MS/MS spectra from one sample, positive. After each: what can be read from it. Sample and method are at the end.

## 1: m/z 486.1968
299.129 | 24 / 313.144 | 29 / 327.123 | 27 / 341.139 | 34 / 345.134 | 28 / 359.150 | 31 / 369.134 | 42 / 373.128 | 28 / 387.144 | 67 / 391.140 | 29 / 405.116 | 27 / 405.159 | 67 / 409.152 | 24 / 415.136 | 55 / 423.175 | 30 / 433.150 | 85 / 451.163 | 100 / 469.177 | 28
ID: Composition C22H32NO11+; not identified further. Confidence 1.00. Elutes at 262 s.
Fragment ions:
- 313.144 = C19H21O4+
- 327.123 = C19H19O5+
- 341.139 = C20H21O5+
- 345.134 = C19H21O6+
- 359.150 = C20H23O6+
- 369.134 = C21H21O6+
- 387.144 = C21H23O7+ (loss of CH9NO4)
- 391.140 = C20H23O8+ (loss of C2H9NO3)
- 409.152 = C20H25O9+ (loss of C2H7NO2)
- 423.175 = C17H29NO11+•
- 433.150 = C22H25O9+ (loss of 2 H2O + NH3)

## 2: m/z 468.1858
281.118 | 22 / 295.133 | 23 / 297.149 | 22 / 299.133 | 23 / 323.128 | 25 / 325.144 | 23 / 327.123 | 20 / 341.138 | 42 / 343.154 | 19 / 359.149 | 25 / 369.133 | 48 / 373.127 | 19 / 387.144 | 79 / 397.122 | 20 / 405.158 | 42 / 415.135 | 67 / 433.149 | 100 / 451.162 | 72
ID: C22H30NO10+; most likely C22H26O10 as [M+NH4]+. No structure assigned. Confidence 0.89. Elutes at 268 s.
Fragment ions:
- 295.133 = C19H19O3+
- 297.149 = C19H21O3+
- 323.128 = C20H19O4+
- 325.144 = C20H21O4+
- 327.123 = C19H19O5+
- 343.154 = C20H23O5+
- 359.149 = C20H23O6+
- 369.133 = C21H21O6+ (loss of CH9NO4)
- 387.144 = C21H23O7+ (loss of CH7NO3)
- 451.162 = C22H27O10+ (loss of NH3)

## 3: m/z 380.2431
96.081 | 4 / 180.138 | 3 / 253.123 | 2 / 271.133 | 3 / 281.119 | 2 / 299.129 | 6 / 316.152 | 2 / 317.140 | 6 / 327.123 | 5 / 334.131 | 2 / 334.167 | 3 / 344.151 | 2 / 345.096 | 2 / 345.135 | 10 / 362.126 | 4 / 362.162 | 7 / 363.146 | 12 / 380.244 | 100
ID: Ion formula probably C21H34NO5+. This spectrum alone may not be enough to confirm it. Elutes at 270 s.

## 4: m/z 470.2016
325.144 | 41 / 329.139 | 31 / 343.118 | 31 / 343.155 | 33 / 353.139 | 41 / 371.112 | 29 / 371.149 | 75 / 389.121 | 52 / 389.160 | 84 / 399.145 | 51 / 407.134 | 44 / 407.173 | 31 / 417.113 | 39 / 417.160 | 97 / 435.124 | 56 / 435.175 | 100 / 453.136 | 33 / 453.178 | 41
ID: C22H32NO10+; most likely C22H28O10 as [M+NH4]+. No structure assigned. Confidence 0.94. Elutes at 268 s.
Fragment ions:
- 325.144 = C20H21O4+
- 329.139 = C19H21O5+
- 343.118 = C19H19O6+
- 343.155 = C20H23O5+
- 353.139 = C21H21O5+
- 371.149 = C21H23O6+ (loss of CH9NO4)
- 389.160 = C21H25O7+ (loss of CH7NO3)
- 399.145 = C22H23O7+ (loss of H9NO3)
- 407.134 = C20H23O9+ (loss of C2H9NO)
- 407.173 = C21H27O8+ (loss of CH5NO2)
- 453.178 = C22H29O10+ (loss of NH3)

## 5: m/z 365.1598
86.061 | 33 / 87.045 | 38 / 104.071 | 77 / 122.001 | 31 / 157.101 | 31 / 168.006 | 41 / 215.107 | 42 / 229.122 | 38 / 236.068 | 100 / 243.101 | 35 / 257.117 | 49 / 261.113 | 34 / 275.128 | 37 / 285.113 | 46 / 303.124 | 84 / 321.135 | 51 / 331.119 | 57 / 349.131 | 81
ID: C19H25O7+; most likely C19H24O7 as [M+H]+. No structure assigned. Confidence 0.83. Elutes at 261 s.
Fragment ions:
- 87.045 = C4H7O2+
- 168.006 = C7H4O5+•
- 215.107 = C14H15O2+
- 229.122 = C15H17O2+
- 236.068 = C12H12O5+•
- 261.113 = C15H17O4+
- 275.128 = C16H19O4+ (loss of C3H6O3)
- 285.113 = C17H17O4+ (loss of C2H8O3)
- 303.124 = C17H19O5+ (loss of C2H6O2)
- 321.135 = C17H21O6+ (loss of C2H4O)
- 331.119 = C18H19O6+ (loss of CH6O)

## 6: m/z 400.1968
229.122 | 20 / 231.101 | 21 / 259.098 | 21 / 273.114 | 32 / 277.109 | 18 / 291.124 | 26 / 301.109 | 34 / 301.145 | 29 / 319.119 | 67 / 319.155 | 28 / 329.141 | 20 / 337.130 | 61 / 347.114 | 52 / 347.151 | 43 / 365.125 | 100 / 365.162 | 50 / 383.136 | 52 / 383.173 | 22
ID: C19H30NO8+; most likely C19H26O8 as [M+NH4]+. No structure assigned. Confidence 0.95. Elutes at 261 s.
Fragment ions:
- 273.114 = C16H17O4+
- 291.124 = C16H19O5+
- 301.109 = C17H17O5+ (loss of C2H13NO3)
- 301.145 = C18H21O4+ (loss of CH9NO4)
- 319.119 = C17H19O6+ (loss of C2H11NO2)
- 319.155 = C18H23O5+ (loss of CH7NO3)
- 337.130 = C17H21O7+ (loss of C2H9NO)

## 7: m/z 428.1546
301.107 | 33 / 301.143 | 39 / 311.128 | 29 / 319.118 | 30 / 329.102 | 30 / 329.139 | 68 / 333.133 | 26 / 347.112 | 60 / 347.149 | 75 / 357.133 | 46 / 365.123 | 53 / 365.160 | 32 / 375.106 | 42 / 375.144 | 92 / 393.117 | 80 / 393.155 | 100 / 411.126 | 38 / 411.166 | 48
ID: C19H26NO10+; most likely C19H22O10 as [M+NH4]+. No structure assigned. Elutes at 265 s.

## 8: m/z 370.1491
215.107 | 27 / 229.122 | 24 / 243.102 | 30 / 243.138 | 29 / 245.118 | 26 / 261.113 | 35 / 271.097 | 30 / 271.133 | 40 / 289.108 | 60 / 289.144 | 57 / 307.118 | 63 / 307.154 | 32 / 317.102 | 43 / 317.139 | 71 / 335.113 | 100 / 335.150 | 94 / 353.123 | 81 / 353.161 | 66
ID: C17H24NO8+; most likely C17H20O8 as [M+NH4]+. No structure assigned. Confidence 0.88. Elutes at 267 s.
Fragment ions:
- 215.107 = C14H15O2+
- 229.122 = C15H17O2+
- 243.102 = C15H15O3+
- 243.138 = C16H19O2+
- 245.118 = C15H17O3+
- 261.113 = C15H17O4+
- 271.097 = C16H15O4+ (loss of CH9NO4)
- 289.108 = C16H17O5+ (loss of CH7NO3)
- 307.118 = C16H19O6+ (loss of CH5NO2)
- 317.102 = C17H17O6+ (loss of 2 H2O + NH3)
- 335.113 = C17H19O7+ (loss of H2O + NH3)
- 353.123 = C17H21O8+ (loss of NH3)

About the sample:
Source given for the study: environmental samples
Instrument: Q Exactive
Preparation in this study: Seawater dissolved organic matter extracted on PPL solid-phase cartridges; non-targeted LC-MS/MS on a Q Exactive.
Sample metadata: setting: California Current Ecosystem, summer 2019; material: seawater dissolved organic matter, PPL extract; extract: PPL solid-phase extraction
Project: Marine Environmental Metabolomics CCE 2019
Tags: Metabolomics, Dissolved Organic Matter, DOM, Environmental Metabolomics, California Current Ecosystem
